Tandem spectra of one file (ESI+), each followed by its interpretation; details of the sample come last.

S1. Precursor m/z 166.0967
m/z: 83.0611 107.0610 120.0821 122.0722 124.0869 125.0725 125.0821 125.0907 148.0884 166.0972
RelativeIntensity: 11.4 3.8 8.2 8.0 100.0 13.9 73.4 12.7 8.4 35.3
ann: [C4H7N2+ loss of C4H5NO] - - [C6H8N3+ loss of C2H4O] [C6H10N3+ loss of C2H2O] [C6H9N2O+ loss of C2H3N] - - [C8H10N3+ loss of H2O] [C8H12N3O+ precursor]
Annotation: C8H12N3O+; most likely C8H11N3O as [M+H]+. No structure assigned. Retention time: 449 s.
Chance of each structure for C8H11N3O [M+H]+: N-(2,5-dimethylpyrimidin-4-yl)acetamide, CC(=O)Nc1nc(C)ncc1C (in silico), p=9%; CC(=O)Nc1cnc(C)nc1C (in silico), p=4%; CC(=O)Nc1nc(C)cnc1C (in silico), p=4%; something else, p=83%

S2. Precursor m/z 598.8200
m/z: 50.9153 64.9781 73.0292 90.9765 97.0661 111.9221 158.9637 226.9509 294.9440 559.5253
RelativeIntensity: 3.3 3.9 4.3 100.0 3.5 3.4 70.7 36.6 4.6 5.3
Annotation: Reads as inorganic or metal-containing ion. Retention time: 451 s.

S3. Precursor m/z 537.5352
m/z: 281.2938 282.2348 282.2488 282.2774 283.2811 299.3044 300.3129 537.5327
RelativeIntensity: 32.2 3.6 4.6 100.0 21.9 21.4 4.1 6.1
ann: [C18H37N2+] - - [C18H36NO+] - [C18H39N2O+] - [C34H69N2O2+ precursor]
Annotation: Tentatively N-[2-(hexadecanoylamino)ethyl]hexadecanamide, CCCCCCCCCCCCCCCC(=O)NCCNC(=O)CCCCCCCCCCCCCCC or a related isomer (C34H68N2O2, [M+H]+). Retention time: 454 s.
Chance of each structure for C34H68N2O2 [M+H]+: N-[2-(hexadecanoylamino)ethyl]hexadecanamide, CCCCCCCCCCCCCCCC(=O)NCCNC(=O)CCCCCCCCCCCCCCC, p=68%; something else, p=32%

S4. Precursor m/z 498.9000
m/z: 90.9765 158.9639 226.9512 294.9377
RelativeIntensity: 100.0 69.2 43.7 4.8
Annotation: Reads as salt cluster ion (C7H3O10F6Na6+). Retention time: 454 s.

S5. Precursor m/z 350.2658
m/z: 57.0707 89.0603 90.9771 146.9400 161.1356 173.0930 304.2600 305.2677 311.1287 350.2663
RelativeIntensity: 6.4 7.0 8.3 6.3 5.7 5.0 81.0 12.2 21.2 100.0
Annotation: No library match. Ranked ion formulas (unconfirmed): C21H36NO3+ (46% of fragment height). Losses from the precursor: CH2O2 to 304.2600. Retention time: 455 s.

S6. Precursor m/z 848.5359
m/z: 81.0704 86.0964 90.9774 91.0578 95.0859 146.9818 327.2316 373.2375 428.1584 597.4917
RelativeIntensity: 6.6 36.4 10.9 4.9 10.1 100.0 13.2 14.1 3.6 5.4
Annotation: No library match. Formula: undetermined. Retention time: 456 s.

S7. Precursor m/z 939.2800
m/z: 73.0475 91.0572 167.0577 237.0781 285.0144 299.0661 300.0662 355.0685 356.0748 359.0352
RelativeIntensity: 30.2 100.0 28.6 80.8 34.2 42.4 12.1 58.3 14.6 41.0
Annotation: Reads as siloxane background ion. Retention time: 457 s.

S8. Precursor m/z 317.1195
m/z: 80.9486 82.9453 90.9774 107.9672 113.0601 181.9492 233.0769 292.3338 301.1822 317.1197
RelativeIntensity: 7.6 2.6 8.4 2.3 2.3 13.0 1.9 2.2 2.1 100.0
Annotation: Ion formula probably C12H22NaO8+. Another ion of the same compound would help confirm this. Retention time: 457 s.

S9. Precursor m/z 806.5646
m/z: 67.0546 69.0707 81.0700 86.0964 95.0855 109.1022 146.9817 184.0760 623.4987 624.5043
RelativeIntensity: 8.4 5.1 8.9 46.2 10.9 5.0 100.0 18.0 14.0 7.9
ann: [C5H7+] [C5H9+] [C6H9+] [C5H12N+] [C7H11+] [C8H13+] [C2H5NaO4P+] [C12H10NO+] - -
Annotation: C44H82NNaO8P+; most likely C44H82NO8P as [M+Na]+. No structure assigned. Retention time: 458 s.

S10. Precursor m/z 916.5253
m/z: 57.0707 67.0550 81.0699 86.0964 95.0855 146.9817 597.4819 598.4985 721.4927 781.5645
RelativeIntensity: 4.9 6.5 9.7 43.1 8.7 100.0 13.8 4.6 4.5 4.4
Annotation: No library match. Formula: undetermined. Retention time: 458 s.

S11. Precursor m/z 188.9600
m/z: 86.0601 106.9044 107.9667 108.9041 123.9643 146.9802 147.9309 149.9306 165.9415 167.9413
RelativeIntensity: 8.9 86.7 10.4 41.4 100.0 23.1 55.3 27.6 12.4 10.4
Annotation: Reads as inorganic or metal-containing ion. Retention time: 459 s.

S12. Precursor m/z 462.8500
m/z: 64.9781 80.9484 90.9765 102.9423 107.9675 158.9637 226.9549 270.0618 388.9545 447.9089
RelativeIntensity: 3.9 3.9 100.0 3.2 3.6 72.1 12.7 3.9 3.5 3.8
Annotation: Reads as salt cluster ion (C4H8O10Cl2Na6K+). Retention time: 459 s.

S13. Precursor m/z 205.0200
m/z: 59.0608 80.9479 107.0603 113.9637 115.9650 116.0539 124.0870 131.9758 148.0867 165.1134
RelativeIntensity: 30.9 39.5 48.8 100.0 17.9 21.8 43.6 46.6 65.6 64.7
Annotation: Reads as inorganic or metal-containing ion. A better scan would help confirm this. Retention time: 460 s.

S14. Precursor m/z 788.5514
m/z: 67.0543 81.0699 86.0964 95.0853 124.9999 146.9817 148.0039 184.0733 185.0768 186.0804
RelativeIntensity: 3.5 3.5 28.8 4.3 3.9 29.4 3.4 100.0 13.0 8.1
ann: - - [C5H12N+] [C7H11+] - [C2H5NaO4P+] - - - -
Annotation: Ion formula probably C44H80NNaO7P+. Retention time: 460 s.

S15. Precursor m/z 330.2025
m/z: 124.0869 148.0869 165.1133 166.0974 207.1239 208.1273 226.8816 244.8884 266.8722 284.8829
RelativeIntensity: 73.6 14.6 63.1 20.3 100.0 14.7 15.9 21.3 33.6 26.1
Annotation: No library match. Ranked ion formulas (unconfirmed): C15H28N3O5+ (63% of fragment height). Retention time: 462 s.

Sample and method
Mass spectrometer: Q Exactive
Preparation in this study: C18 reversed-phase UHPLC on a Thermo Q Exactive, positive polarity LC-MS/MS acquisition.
Run type: pooled QC
Method: C18 RP-UHPLC, positive mode, Q Exactive
Data set: ONR HumanStudy
